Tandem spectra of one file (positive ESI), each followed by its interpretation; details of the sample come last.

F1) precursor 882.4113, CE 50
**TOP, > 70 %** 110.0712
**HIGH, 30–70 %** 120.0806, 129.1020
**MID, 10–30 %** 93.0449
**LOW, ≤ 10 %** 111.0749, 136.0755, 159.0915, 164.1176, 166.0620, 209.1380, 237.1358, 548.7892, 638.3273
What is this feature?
Low-mass fragments fit 164.1176 C9H14N3+, 159.0915 C10H11N2+, 136.0755 C8H10NO+, 129.1020 C6H13N2O+, 120.0806 C8H10N+, 110.0712 C5H8N3+, 93.0449 C5H5N2+. The spectrum may be mixed. Retention 17.4 min.

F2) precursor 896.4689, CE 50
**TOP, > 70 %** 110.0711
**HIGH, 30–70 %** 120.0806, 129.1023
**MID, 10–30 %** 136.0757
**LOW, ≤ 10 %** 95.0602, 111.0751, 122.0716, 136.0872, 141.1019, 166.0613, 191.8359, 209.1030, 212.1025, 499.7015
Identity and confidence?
Low-mass fragments fit 141.1019 C7H13N2O+, 136.0757 C8H10NO+, 129.1023 C6H13N2O+, 120.0806 C8H10N+, 110.0711 C5H8N3+, 95.0602 C5H7N2+. The spectrum may be mixed. Retention 17.4 min.

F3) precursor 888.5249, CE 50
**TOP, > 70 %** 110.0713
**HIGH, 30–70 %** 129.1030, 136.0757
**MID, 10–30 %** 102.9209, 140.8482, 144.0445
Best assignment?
Low-mass fragments fit 136.0757 C8H10NO+, 110.0713 C5H8N3+. The spectrum may be mixed. Retention 17.4 min.

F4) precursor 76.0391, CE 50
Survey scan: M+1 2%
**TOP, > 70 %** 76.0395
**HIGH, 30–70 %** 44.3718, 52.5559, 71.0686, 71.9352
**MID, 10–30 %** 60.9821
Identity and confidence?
Best ion formula, uncertain: C2H6NO2+. Some main peaks are unassigned, so the spectrum may be mixed. Retention 19.9 min.

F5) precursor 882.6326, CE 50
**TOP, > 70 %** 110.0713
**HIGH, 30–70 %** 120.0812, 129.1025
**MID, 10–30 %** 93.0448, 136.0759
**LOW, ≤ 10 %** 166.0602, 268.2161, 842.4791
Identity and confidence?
Low-mass fragments fit 136.0759 C8H10NO+, 129.1025 C6H13N2O+, 110.0713 C5H8N3+, 93.0448 C5H5N2+. The spectrum may be mixed. Retention 17.4 min.

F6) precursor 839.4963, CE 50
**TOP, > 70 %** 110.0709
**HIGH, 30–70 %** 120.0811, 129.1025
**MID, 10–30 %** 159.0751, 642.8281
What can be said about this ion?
Low-mass fragments fit 129.1025 C6H13N2O+, 120.0811 C8H10N+, 110.0709 C5H8N3+. The spectrum may be mixed. Retention 17.4 min.

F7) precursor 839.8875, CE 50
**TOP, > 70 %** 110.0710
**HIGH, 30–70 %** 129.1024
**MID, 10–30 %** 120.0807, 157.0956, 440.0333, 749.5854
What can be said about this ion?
Low-mass fragments fit 129.1024 C6H13N2O+, 120.0807 C8H10N+, 110.0710 C5H8N3+. The spectrum may be mixed. Retention 17.3 min.

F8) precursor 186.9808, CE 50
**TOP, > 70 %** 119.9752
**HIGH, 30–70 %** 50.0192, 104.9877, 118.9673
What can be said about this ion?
Likely inorganic or metal-containing ion. Confidence 0.65. The spectrum may be mixed. Retention 17.7 min.

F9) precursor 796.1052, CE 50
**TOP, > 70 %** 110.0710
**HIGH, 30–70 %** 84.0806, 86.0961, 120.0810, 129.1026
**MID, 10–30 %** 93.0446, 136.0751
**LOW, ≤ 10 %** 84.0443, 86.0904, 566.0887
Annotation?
Low-mass fragments fit 136.0751 C8H10NO+, 129.1026 C6H13N2O+, 120.0810 C8H10N+, 110.0710 C5H8N3+, 93.0446 C5H5N2+, 86.0961 C5H12N+, 84.0806 C5H10N+, 84.0443 C4H6NO+. The spectrum may be mixed. Retention 17.3 min.

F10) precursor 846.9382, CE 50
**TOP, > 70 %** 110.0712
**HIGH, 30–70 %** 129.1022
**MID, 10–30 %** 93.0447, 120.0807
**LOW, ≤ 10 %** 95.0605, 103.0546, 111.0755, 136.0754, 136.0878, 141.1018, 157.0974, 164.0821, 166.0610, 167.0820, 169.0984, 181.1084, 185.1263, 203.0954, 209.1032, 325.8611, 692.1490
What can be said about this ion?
Low-mass fragments fit 141.1018 C7H13N2O+, 136.0754 C8H10NO+, 129.1022 C6H13N2O+, 120.0807 C8H10N+, 110.0712 C5H8N3+, 95.0605 C5H7N2+, 93.0447 C5H5N2+. The spectrum may be mixed. Retention 17.3 min.

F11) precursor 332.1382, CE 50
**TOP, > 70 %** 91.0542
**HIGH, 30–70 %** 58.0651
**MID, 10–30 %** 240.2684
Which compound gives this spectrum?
Tentative formulas, best first: C11H28NO6P2+ (79% of fragment height). Low-mass fragments fit 91.0542 C7H7+, 58.0651 C3H8N+. The spectrum may be mixed. Retention 18.7 min.

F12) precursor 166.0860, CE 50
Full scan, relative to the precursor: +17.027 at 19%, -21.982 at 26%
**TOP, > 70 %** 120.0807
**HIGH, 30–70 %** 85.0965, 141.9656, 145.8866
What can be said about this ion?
C9H12NO2+; most likely C9H11NO2 as [M+H]+. No structure assigned. Some main peaks are unassigned, so the spectrum may be mixed. Retention 19.9 min.

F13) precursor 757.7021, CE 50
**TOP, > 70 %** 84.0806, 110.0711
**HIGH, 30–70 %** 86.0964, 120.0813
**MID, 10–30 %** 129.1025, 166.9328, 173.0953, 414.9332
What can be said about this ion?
Low-mass fragments fit 129.1025 C6H13N2O+, 110.0711 C5H8N3+, 86.0964 C5H12N+, 84.0806 C5H10N+. The spectrum may be mixed. Retention 17.5 min.

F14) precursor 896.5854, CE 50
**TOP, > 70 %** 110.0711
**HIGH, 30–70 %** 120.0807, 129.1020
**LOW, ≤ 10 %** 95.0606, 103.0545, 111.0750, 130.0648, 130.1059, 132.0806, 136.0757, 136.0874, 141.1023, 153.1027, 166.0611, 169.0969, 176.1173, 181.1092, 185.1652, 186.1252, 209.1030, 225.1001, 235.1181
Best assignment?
Low-mass fragments fit 136.0757 C8H10NO+, 129.1020 C6H13N2O+, 120.0807 C8H10N+, 110.0711 C5H8N3+, 103.0545 C8H7+. The spectrum may be mixed. Retention 17.3 min.

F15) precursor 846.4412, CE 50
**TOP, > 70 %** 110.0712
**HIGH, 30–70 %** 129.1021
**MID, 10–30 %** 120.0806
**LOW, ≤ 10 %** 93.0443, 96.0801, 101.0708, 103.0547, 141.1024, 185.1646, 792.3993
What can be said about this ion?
Low-mass fragments fit 141.1024 C7H13N2O+, 129.1021 C6H13N2O+, 120.0806 C8H10N+, 110.0712 C5H8N3+, 101.0708 C4H9N2O+, 93.0443 C5H5N2+. Retention 17.4 min.

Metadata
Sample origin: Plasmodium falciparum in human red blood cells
Acquired on: Thermo Orbitrap Exploris 240
Material: red blood cells
Treatment: vehicle (DMSO)
Health: infected
Time: 8 h
Strain: PfD7-GFP
Sample: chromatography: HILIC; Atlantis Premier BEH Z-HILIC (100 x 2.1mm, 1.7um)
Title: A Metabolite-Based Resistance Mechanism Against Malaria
